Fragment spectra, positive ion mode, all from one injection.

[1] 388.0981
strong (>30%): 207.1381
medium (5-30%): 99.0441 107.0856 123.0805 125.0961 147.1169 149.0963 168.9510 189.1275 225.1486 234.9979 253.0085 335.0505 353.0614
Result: Neutral losses: H2O + NH3 to 353.0614. Low-mass fragments fit 149.0963 C10H13O+, 147.1169 C11H15+, 125.0961 C8H13O+, 123.0805 C8H11O+, 107.0856 C8H11+, 99.0441 C5H7O2+. Candidate ion formulas, none certain: C10H24NNaO11P+ (88% of fragment height). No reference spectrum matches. It comes off at 387 s.

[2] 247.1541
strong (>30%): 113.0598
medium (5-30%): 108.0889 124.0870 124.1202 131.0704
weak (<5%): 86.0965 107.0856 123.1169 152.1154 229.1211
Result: Ion C12H23O5+, likely [M+H]+ of C12H22O5; structure open. It comes off at 366 s.
Fragment ions: 131.0704: C6H11O3+; 123.1169: C9H15+; 113.0598: C6H9O2+

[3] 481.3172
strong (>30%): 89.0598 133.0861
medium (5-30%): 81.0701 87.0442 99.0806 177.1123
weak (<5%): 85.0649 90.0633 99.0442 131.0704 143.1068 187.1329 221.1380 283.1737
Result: Low-mass fragments fit 133.0861 C6H13O3+, 99.0806 C6H11O+, 89.0598 C4H9O2+, 87.0442 C4H7O2+, 81.0701 C6H9+. Candidate ion formulas, none certain: C27H45O7+ (89% of fragment height). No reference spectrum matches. It comes off at 374 s.

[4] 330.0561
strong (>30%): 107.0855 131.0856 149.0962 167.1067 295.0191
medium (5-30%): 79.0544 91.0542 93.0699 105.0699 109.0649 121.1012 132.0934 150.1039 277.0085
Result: Neutral losses: H2O + NH3 to 295.0191. Low-mass fragments fit 121.1012 C9H13+, 109.0649 C7H9O+, 107.0855 C8H11+, 105.0699 C8H9+, 93.0699 C7H9+, 91.0542 C7H7+, 79.0544 C6H7+. Candidate ion formulas, none certain: C14H17ClNO4S+ (98% of fragment height). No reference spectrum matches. It comes off at 367 s.

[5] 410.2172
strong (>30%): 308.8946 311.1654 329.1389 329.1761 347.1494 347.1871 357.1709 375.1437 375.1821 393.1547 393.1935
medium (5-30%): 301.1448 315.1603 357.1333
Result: Ion C21H32NO7+, likely [M+NH4]+ of C21H28O7; structure open. It comes off at 390 s.

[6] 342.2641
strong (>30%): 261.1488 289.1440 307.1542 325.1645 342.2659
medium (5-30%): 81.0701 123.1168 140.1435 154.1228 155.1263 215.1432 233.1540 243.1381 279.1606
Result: Ion formula probably C19H36NO4+. Some main peaks are unassigned, so the spectrum may be mixed. It comes off at 381 s.

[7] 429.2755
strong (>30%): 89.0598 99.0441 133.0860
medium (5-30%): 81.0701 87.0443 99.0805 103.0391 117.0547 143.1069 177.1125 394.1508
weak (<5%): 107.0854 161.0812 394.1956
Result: Low-mass fragments fit 143.1069 C8H15O2+, 133.0860 C6H13O3+, 117.0547 C5H9O3+, 103.0391 C4H7O3+, 99.0805 C6H11O+, 99.0441 C5H7O2+, 89.0598 C4H9O2+, 87.0443 C4H7O2+, 81.0701 C6H9+. No formula scored well. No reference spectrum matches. It comes off at 374 s.

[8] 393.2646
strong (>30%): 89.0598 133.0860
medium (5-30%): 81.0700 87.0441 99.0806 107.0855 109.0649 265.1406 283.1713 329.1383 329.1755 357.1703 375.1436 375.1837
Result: Ion formula probably C23H37O5+. It comes off at 360 s.
Fragment ions: 109.0649: C7H9O+; 107.0855: C8H11+; 99.0806: C6H11O+; 87.0441: C4H7O2+; 81.0700: C6H9+

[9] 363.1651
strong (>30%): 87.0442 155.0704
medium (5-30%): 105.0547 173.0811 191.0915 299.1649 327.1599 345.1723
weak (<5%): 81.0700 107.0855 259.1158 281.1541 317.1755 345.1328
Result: [M+H]+ of C16H26O9; best candidate, uncertain: CC(O)CC(=O)OC(C)CC(=O)OC(C)CC(=O)OC(C)CC(=O)O. Likely class: Carboxylic acids and derivatives. It comes off at 376 s.
Fragment ions: 191.0915: C8H15O5+; 173.0811: C8H13O4+; 155.0704: C8H11O3+; 105.0547: C4H9O3+; 87.0442: C4H7O2+; 81.0700: C6H9+
Chance of each structure for C16H26O9 [M+H]+: CC(O)CC(=O)OC(C)CC(=O)OC(C)CC(=O)OC(C)CC(=O)O: 0.50; not listed: 0.50

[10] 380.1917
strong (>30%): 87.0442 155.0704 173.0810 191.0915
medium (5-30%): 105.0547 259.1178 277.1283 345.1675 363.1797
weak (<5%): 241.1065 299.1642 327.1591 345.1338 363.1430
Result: [M+NH4]+ of C16H26O9, probably CC(O)CC(=O)OC(C)CC(=O)OC(C)CC(=O)OC(C)CC(=O)O. Likely class: Carboxylic acids and derivatives. It comes off at 375 s.
Fragment ions: 277.1283: C12H21O7+; 259.1178: C12H19O6+; 191.0915: C8H15O5+; 173.0810: C8H13O4+; 155.0704: C8H11O3+; 105.0547: C4H9O3+; 87.0442: C4H7O2+
Chance of each structure for C16H26O9 [M+NH4]+: CC(O)CC(=O)OC(C)CC(=O)OC(C)CC(=O)OC(C)CC(=O)O: 0.71; not listed: 0.29

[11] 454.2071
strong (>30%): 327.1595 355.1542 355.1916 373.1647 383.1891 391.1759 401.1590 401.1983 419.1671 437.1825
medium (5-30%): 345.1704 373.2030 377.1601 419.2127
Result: Ion C22H32NO9+, likely [M+NH4]+ of C22H28O9; structure open. It comes off at 369 s.
Fragment ions: 437.1825: C22H29O9+; 401.1590: C22H25O7+; 391.1759: C21H27O7+; 377.1601: C20H25O7+; 373.1647: C21H25O6+; 355.1542: C21H23O5+; 345.1704: C20H25O5+; 327.1595: C20H23O4+

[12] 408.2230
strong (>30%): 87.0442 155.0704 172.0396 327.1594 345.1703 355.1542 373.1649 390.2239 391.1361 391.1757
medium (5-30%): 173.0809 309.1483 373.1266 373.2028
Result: Composition C18H34NO9+; not identified further. This scan alone may not settle the call. Some main peaks are unassigned, so the spectrum may be mixed. It comes off at 377 s.

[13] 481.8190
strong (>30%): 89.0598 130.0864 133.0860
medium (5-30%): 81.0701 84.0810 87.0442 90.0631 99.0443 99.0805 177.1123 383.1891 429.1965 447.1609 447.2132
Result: Low-mass fragments fit 133.0860 C6H13O3+, 130.0864 C6H12NO2+, 99.0805 C6H11O+, 99.0443 C5H7O2+, 89.0598 C4H9O2+, 87.0442 C4H7O2+, 84.0810 C5H10N+, 81.0701 C6H9+. No formula scored well. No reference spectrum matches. It comes off at 379 s.

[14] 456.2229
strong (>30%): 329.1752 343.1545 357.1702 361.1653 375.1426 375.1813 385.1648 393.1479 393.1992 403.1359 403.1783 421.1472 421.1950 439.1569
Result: Composition C22H34NO9+; not identified further. It comes off at 360 s.
Fragment ions: 385.1648: C22H25O6+; 375.1813: C21H27O6+; 361.1653: C20H25O6+; 357.1702: C21H25O5+; 343.1545: C20H23O5+; 329.1752: C20H25O4+

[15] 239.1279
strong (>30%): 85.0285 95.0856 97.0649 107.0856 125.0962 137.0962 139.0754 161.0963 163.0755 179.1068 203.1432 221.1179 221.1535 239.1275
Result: Ion C13H19O4+, likely [M+H]+ of C13H18O4; structure open. It comes off at 385 s.
Fragment ions: 239.1275: precursor; 221.1179: C13H17O3+; 179.1068: C11H15O2+; 163.0755: C10H11O2+; 161.0963: C11H13O+; 139.0754: C8H11O2+; 137.0962: C9H13O+; 125.0962: C8H13O+; 107.0856: C8H11+; 97.0649: C6H9O+; 95.0856: C7H11+; 85.0285: C4H5O2+

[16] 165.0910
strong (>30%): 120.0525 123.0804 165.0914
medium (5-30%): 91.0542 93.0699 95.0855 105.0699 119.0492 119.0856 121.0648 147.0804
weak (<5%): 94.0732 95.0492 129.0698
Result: Ion C10H13O2+, likely [M+H]+ of C10H12O2; structure open. It comes off at 358 s.
Fragment ions: 165.0914: precursor; 147.0804: C10H11O+; 129.0698: C10H9+; 123.0804: C8H11O+; 121.0648: C8H9O+; 119.0856: C9H11+; 119.0492: C8H7O+; 105.0699: C8H9+; 95.0855: C7H11+; 93.0699: C7H9+; 91.0542: C7H7+

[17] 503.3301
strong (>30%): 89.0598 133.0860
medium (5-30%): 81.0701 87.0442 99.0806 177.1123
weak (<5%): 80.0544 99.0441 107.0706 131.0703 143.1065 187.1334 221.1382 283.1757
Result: Low-mass fragments fit 133.0860 C6H13O3+, 99.0806 C6H11O+, 89.0598 C4H9O2+, 87.0442 C4H7O2+, 81.0701 C6H9+. No formula scored well. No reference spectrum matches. It comes off at 378 s.

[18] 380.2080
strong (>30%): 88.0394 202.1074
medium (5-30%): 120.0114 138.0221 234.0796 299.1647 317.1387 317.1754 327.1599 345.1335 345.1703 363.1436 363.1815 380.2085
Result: Ion formula probably C20H30NO6+. It comes off at 362 s.
Fragment ions: 380.2085: precursor; 363.1815: C20H27O6+; 345.1703: C20H25O5+; 327.1599: C20H23O4+; 317.1754: C19H25O4+; 317.1387: C18H21O5+; 299.1647: C19H23O3+; 202.1074: C9H16NO4+

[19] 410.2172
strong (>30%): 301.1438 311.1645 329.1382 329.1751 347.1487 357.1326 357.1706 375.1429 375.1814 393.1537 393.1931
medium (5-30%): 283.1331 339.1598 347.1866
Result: Ion C21H32NO7+, likely [M+NH4]+ of C21H28O7; structure open. It comes off at 368 s.
Fragment ions: 375.1814: C21H27O6+; 357.1706: C21H25O5+; 347.1866: C20H27O5+; 347.1487: C19H23O6+; 339.1598: C21H23O4+; 329.1751: C20H25O4+; 329.1382: C19H21O5+; 311.1645: C20H23O3+; 301.1438: C18H21O4+; 283.1331: C18H19O3+

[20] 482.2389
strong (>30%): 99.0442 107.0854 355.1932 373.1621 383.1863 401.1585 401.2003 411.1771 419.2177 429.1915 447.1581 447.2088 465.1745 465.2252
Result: Ion C24H36NO9+, likely [M+NH4]+ of C24H32O9; structure open. It comes off at 391 s.
Fragment ions: 429.1915: C24H29O7+; 401.1585: C22H25O7+; 383.1863: C23H27O5+; 107.0854: C8H11+; 99.0442: C5H7O2+

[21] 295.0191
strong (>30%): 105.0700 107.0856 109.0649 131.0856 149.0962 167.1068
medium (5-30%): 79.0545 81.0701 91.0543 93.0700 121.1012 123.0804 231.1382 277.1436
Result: Low-mass fragments fit 93.0700 C7H9+, 91.0543 C7H7+, 81.0701 C6H9+, 79.0545 C6H7+. No formula scored well. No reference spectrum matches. It comes off at 367 s.

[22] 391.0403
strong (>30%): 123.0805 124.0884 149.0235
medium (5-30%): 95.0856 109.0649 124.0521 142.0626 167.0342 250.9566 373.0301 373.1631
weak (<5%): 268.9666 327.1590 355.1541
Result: Neutral losses: H2O to 373.0301. Low-mass fragments fit 123.0805 C8H11O+, 109.0649 C7H9O+, 95.0856 C7H11+. Candidate ion formulas, none certain: C12H17NaO11P+ (85% of fragment height); C19H16ClO5S+ (85% of fragment height). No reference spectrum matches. It comes off at 375 s.

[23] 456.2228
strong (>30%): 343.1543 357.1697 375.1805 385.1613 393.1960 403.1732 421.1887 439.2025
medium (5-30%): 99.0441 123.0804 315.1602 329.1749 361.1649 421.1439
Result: Ion C22H34NO9+, likely [M+NH4]+ of C22H30O9; structure open. It comes off at 389 s.
Fragment ions: 375.1805: C21H27O6+; 361.1649: C20H25O6+; 357.1697: C21H25O5+; 343.1543: C20H23O5+; 329.1749: C20H25O4+; 315.1602: C19H23O4+; 123.0804: C8H11O+; 99.0441: C5H7O2+

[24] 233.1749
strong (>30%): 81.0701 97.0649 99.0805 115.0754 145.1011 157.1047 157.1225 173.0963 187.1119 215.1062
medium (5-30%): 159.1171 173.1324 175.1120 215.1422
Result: Composition C12H25O4+; not identified further. This scan alone may not settle the call. It comes off at 384 s.
Fragment ions: 157.1225: C9H17O2+; 145.1011: C11H13+; 115.0754: C6H11O2+; 99.0805: C6H11O+; 97.0649: C6H9O+; 81.0701: C6H9+

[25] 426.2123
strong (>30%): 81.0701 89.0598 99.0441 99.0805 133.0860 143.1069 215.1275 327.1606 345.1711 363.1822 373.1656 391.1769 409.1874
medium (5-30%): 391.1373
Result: Ion C21H32NO8+, likely [M+NH4]+ of C21H28O8; structure open. It comes off at 378 s.
Fragment ions: 409.1874: C21H29O8+; 373.1656: C21H25O6+; 345.1711: C20H25O5+; 215.1275: C11H19O4+; 143.1069: C8H15O2+; 133.0860: C6H13O3+; 99.0805: C6H11O+; 99.0441: C5H7O2+; 89.0598: C4H9O2+; 81.0701: C6H9+

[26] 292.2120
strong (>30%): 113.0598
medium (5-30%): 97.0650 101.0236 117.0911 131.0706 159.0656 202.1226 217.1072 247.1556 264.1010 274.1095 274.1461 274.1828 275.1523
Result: Ion C14H30NO5+, likely [M+NH4]+ of C14H26O5; structure open. This scan alone may not settle the call. It comes off at 372 s.
Fragment ions: 159.0656: C7H11O4+; 131.0706: C6H11O3+; 117.0911: C6H13O2+; 113.0598: C6H9O2+; 101.0236: C4H5O3+; 97.0650: C6H9O+

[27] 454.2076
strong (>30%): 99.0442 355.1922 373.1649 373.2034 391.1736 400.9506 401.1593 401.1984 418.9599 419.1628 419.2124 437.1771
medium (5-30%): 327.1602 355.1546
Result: Composition C22H32NO9+; not identified further. This scan alone may not settle the call. It comes off at 391 s.

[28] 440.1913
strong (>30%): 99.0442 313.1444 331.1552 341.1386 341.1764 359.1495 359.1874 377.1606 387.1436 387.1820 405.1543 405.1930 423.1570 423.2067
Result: Ion C21H30NO9+, likely [M+NH4]+ of C21H26O9; structure open. It comes off at 368 s.
Fragment ions: 405.1543: C21H25O8+; 387.1436: C21H23O7+; 377.1606: C20H25O7+; 359.1495: C20H23O6+; 341.1386: C20H21O5+; 331.1552: C19H23O5+; 313.1444: C19H21O4+; 99.0442: C5H7O2+

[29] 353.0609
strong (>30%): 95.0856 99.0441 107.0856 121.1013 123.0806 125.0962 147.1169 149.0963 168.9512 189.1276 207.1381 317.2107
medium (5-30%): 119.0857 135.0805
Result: Low-mass fragments fit 149.0963 C10H13O+, 147.1169 C11H15+, 135.0805 C9H11O+, 125.0962 C8H13O+, 123.0806 C8H11O+, 121.1013 C9H13+, 119.0857 C9H11+, 107.0856 C8H11+, 99.0441 C5H7O2+, 95.0856 C7H11+. No formula scored well. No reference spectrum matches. It comes off at 388 s.

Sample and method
Source given for the study: environmental samples
MS platform: Q Exactive
Study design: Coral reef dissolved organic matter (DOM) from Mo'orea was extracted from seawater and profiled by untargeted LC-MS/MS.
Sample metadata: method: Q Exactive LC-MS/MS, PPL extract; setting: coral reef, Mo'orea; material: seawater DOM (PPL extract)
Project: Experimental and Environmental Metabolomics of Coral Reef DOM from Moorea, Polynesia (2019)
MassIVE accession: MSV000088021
